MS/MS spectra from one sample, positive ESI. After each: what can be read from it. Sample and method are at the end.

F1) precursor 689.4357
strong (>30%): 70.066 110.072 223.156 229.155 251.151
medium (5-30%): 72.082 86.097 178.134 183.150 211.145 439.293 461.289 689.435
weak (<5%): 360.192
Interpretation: [M+H]+ of C34H56N8O7; a weak lead is CC(C)CC(NC(=O)C1CCCN1C(=O)C(CC(C)C)NC(=O)C1CCCN1C(=O)C(CC(C)C)NC(=O)C(N)Cc1cnc[nH]1)C(=O)O or something close to it. (p = 0.51). Retention 1251 s.
Chance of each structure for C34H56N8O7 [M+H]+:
- CC(C)CC(NC(=O)C1CCCN1C(=O)C(CC(C)C)NC(=O)C1CCCN1C(=O)C(CC(C)C)NC(=O)C(N)Cc1cnc[nH]1)C(=O)O: 31%
- CC(C)CC(N)C(=O)NC(Cc1cnc[nH]1)C(=O)NC(CC(C)C)C(=O)N1CCCC1C(=O)NC(CC(C)C)C(=O)N1CCCC1C(=O)O: 4%
- other: 65%
Assigned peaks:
- 70.066: C4H8N+
- 72.082: C4H10N+
- 86.097: C5H12N+
- 110.072: C5H8N3+
- 178.134: C10H16N3+
- 183.150: C10H19N2O+
- 211.145: C11H19N2O2+
- 229.155: C11H21N2O3+
- 439.293: C22H39N4O5+
- 461.289: C23H37N6O4+
- 689.435: precursor

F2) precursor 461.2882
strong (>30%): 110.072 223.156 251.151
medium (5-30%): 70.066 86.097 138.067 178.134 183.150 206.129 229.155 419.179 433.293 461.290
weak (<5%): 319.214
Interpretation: Fragments with one fitting formula: 138.067 C6H8N3O+, 110.072 C5H8N3+, 86.097 C5H12N+. Often a marker: 110.072 (histidine immonium); isomers are possible. Tentative formulas, best first: C23H37N6O4+ 0.20. Retention 1245 s.

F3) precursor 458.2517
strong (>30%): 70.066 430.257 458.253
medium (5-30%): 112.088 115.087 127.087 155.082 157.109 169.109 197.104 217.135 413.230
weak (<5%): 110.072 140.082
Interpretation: Tentative composition C22H32N7O4+. Class: Carboxylic acids and derivatives. (p = 0.80). Retention 1251 s.
Chance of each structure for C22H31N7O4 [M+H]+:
- N=C(N)NCCCC1NC(=O)CNC(=O)C2CCCN2C(=O)C(Cc2ccccc2)NC1=O (in silico): 8%
- N=C(N)NCCCC1NC(=O)C(Cc2ccccc2)NC(=O)C2CCCN2C(=O)CNC1=O (in silico): 4%
- other: 88%
Assigned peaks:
- 70.066: C4H8N+
- 110.072: C5H8N3+
- 112.088: C5H10N3+
- 115.087: C5H11N2O+
- 127.087: C6H11N2O+
- 155.082: C7H11N2O2+
- 157.109: C6H13N4O+
- 169.109: C7H13N4O+
- 197.104: C8H13N4O2+
- 217.135: C13H17N2O+
- 413.230: C21H29N6O3+ (loss of CH3NO)
- 430.257: C21H32N7O3+ (loss of CO)
- 458.253: precursor

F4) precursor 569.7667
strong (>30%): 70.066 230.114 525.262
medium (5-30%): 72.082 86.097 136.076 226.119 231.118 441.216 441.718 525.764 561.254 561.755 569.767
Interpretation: Fragments with one fitting formula: 136.076 C8H10NO+, 86.097 C5H12N+. Often a marker: 136.076 (tyrosine immonium); isomers are possible. Retention 1250 s.

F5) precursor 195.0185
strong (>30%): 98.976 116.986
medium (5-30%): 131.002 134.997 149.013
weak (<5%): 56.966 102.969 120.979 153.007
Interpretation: Reads as calcium adduct ion (CaC4H11O6+). (p = 0.76). Retention 1243 s.

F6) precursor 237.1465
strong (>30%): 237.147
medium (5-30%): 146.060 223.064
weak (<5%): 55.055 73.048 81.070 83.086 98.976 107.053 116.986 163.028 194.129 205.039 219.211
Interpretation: Tentative composition C12H22NaO3+. This spectrum alone may not be enough to confirm it. Retention 1248 s.

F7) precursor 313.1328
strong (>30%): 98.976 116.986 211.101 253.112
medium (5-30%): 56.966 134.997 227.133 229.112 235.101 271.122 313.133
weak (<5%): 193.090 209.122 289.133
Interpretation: Reads as calcium adduct ion (CaC14H25O5+). (p = 0.69). Retention 1246 s.

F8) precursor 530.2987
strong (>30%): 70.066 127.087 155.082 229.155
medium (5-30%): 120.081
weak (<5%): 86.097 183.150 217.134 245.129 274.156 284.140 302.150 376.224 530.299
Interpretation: [M+H]+ of C27H39N5O6; a weak lead is CCC(C)C(NC(=O)C1CCCN1C(=O)C(Cc1ccccc1)NC(=O)C1CCCN1C(=O)CN)C(=O)O or something close to it. (p = 0.53). Retention 1245 s.
Chance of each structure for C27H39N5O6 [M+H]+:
- CCC(C)C(NC(=O)C1CCCN1C(=O)C(Cc1ccccc1)NC(=O)C1CCCN1C(=O)CN)C(=O)O: 31%
- CC(C)CC(NC(=O)C1CCCN1C(=O)C(Cc1ccccc1)NC(=O)C1CCCN1C(=O)CN)C(=O)O: 21%
- other: 48%
Assigned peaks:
- 70.066: C4H8N+
- 120.081: C8H10N+
- 127.087: C6H11N2O+
- 155.082: C7H11N2O2+
- 229.155: C11H21N2O3+
- 284.140: C16H18N3O2+
- 302.150: C16H20N3O3+
- 530.299: precursor

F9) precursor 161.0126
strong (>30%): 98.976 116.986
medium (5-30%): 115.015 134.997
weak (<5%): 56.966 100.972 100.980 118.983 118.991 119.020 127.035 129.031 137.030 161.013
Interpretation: Reads as magnesium adduct ion (MgC4H9O3S+). (p = 0.77). Retention 1243 s.

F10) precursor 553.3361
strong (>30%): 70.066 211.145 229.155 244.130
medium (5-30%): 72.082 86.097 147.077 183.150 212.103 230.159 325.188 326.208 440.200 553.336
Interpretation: Ion C26H45N6O7+, likely [M+H]+ of C26H44N6O7; structure open. (p = 0.90). Retention 1250 s.
Chance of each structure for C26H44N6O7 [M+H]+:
- CC(C)CC(N)C(=O)N1CCCC1C(=O)NC(C(=O)N1CCCC1C(=O)NC(CCC(N)=O)C(=O)O)C(C)C: 30%
- CCC(C)C(N)C(=O)N1CCCC1C(=O)NC(C(=O)N1CCCC1C(=O)NC(CCC(N)=O)C(=O)O)C(C)C (in silico): 3%
- other: 67%
Assigned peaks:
- 70.066: C4H8N+
- 72.082: C4H10N+
- 86.097: C5H12N+
- 147.077: C5H11N2O3+
- 183.150: C10H19N2O+
- 211.145: C11H19N2O2+
- 212.103: C9H14N3O3+
- 229.155: C11H21N2O3+
- 244.130: C10H18N3O4+
- 325.188: C15H25N4O4+
- 326.208: C16H28N3O4+
- 553.336: precursor

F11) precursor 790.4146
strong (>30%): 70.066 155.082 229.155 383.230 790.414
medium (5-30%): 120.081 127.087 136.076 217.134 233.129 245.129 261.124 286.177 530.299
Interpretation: [M+H]+ of C41H55N7O9; a weak lead is CCC(C)C(NC(=O)C1CCCN1C(=O)CNC(=O)C1CCCN1C(=O)C(Cc1ccccc1)NC(=O)C1CCCN1C(=O)C(N)Cc1ccc(O)cc1)C(=O)O or something close to it. (p = 0.70). Retention 1248 s.
Chance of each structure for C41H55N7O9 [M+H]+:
- CCC(C)C(NC(=O)C1CCCN1C(=O)CNC(=O)C1CCCN1C(=O)C(Cc1ccccc1)NC(=O)C1CCCN1C(=O)C(N)Cc1ccc(O)cc1)C(=O)O: 70%
- CC(C)CC(NC(=O)C1CCCN1C(=O)CNC(=O)C1CCCN1C(=O)C(Cc1ccccc1)NC(=O)C1CCCN1C(=O)C(N)Cc1ccc(O)cc1)C(=O)O (in silico): 3%
- other: 27%
Assigned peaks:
- 70.066: C4H8N+
- 120.081: C8H10N+
- 127.087: C6H11N2O+
- 136.076: C8H10NO+
- 155.082: C7H11N2O2+
- 217.134: C13H17N2O+
- 229.155: C11H21N2O3+
- 233.129: C13H17N2O2+
- 245.129: C14H17N2O2+
- 261.124: C14H17N2O3+
- 286.177: C13H24N3O4+
- 530.299: C27H40N5O6+
- 790.414: precursor

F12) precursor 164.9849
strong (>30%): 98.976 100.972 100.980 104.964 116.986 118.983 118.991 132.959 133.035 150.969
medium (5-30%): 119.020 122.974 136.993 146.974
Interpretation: Likely inorganic or metal-containing ion. (p = 0.80). Retention 1244 s.

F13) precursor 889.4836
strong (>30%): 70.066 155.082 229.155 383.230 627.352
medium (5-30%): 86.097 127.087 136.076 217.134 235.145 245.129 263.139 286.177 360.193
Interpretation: [M+H]+ of C46H64N8O10; a weak lead is CCC(C)C(NC(=O)C1CCCN1C(=O)CNC(=O)C1CCCN1C(=O)C(Cc1ccccc1)NC(=O)C1CCCN1C(=O)C(Cc1ccc(O)cc1)NC(=O)C(N)C(C)C)C(=O)O or something close to it. Class: Carboxylic acids and derivatives. (p = 0.52). Retention 1249 s.
Chance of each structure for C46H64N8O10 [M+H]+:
- CCC(C)C(NC(=O)C1CCCN1C(=O)CNC(=O)C1CCCN1C(=O)C(Cc1ccccc1)NC(=O)C1CCCN1C(=O)C(Cc1ccc(O)cc1)NC(=O)C(N)C(C)C)C(=O)O: 23%
- CCC(C)C(NC(=O)C1CCCN1C(=O)CNC(=O)C1CCCN1C(=O)C(Cc1ccccc1)NC(=O)C1CCCN1C(=O)C(NC(=O)C(N)Cc1ccc(O)cc1)C(C)C)C(=O)O (in silico): 3%
- other: 74%
Assigned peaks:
- 70.066: C4H8N+
- 86.097: C5H12N+
- 127.087: C6H11N2O+
- 136.076: C8H10NO+
- 155.082: C7H11N2O2+
- 217.134: C13H17N2O+
- 229.155: C11H21N2O3+
- 235.145: C13H19N2O2+
- 245.129: C14H17N2O2+
- 263.139: C14H19N2O3+
- 286.177: C13H24N3O4+
- 360.193: C19H26N3O4+
- 627.352: C32H47N6O7+

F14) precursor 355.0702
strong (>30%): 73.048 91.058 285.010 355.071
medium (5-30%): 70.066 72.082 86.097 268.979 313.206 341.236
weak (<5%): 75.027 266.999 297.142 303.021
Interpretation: Likely siloxane background ion. (p = 0.95). Retention 1251 s.

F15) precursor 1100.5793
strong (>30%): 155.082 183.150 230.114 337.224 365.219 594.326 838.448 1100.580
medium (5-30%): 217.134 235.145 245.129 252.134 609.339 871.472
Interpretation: [M+H]+ of C55H77N11O13; a weak lead is CCC(C)C(NC(=O)C1CCCN1C(=O)CNC(=O)C1CCCN1C(=O)C(Cc1ccccc1)NC(=O)C1CCCN1C(=O)C(Cc1ccc(O)cc1)NC(=O)C(N)C(C)C)C(=O)N1CCCC1C(=O)NC(CC(N)=O)C(=O)O or something close to it. Class: Carboxylic acids and derivatives. (p = 0.51). Retention 1249 s.
Chance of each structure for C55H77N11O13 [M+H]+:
- CCC(C)C(NC(=O)C1CCCN1C(=O)CNC(=O)C1CCCN1C(=O)C(Cc1ccccc1)NC(=O)C1CCCN1C(=O)C(Cc1ccc(O)cc1)NC(=O)C(N)C(C)C)C(=O)N1CCCC1C(=O)NC(CC(N)=O)C(=O)O: 20%
- other: 80%
Assigned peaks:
- 155.082: C7H11N2O2+
- 183.150: C10H19N2O+
- 217.134: C13H17N2O+
- 230.114: C9H16N3O4+
- 235.145: C13H19N2O2+
- 245.129: C14H17N2O2+
- 252.134: C12H18N3O3+
- 838.448: C41H60N9O10+
- 1100.580: precursor

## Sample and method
Sample origin: Pseudomonas frederiksbergensis
MS platform: Q Exactive
Preparation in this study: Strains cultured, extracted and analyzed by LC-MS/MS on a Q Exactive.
Strain: OS210
Title: Tiny Earth JGI strains Batch 1
Keywords: Tiny Earth, JGI, Antibiotic Discovery
